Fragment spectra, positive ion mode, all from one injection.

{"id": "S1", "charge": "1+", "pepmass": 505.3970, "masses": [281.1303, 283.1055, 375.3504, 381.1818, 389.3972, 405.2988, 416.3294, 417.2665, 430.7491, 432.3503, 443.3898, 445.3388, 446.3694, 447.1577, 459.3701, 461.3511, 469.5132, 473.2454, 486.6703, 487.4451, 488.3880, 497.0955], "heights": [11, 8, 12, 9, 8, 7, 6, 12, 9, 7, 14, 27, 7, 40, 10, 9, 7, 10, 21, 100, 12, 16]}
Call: Ion formula probably C30H53N2O4+. This scan alone may not settle the call. Some main peaks are unassigned, so the spectrum may be mixed. Eluted at 86.8 min.

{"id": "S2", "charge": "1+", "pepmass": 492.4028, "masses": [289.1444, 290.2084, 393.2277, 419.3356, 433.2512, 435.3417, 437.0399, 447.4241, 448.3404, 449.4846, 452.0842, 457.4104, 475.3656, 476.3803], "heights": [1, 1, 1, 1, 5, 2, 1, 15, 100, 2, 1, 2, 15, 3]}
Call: Ranked ion formulas (unconfirmed): C30H54NO4+ (score 0.66, explains 43%). Top candidate: [M+H]+ of C30H53NO4. Eluted at 83.9 min.

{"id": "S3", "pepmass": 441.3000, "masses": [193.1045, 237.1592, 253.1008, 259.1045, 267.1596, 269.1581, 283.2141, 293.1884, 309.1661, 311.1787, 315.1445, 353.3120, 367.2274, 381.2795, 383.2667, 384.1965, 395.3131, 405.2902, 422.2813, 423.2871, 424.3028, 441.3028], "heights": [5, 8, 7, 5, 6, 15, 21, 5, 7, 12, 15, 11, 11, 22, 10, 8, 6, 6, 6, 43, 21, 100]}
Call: Mass differences fit C2H4O2 to 381.2795. Eluted at 83.6 min.

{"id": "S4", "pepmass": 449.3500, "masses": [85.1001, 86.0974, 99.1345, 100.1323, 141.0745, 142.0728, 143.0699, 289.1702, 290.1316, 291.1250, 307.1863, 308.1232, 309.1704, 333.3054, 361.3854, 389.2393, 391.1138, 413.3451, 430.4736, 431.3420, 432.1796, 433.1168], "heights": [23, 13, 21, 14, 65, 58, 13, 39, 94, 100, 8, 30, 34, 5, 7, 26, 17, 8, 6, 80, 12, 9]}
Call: Small ions: 143.0699 C7H11O3+, 85.1001 C6H13+. Eluted at 84.4 min.

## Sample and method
Organism or sample type: Mus musculus
Mass spectrometer: LTQ Orbitrap Velos
Sample metadata: method: lipidomics LC-MS/MS positive mode, LTQ Orbitrap Velos; material: lung; time: 4 days
Study: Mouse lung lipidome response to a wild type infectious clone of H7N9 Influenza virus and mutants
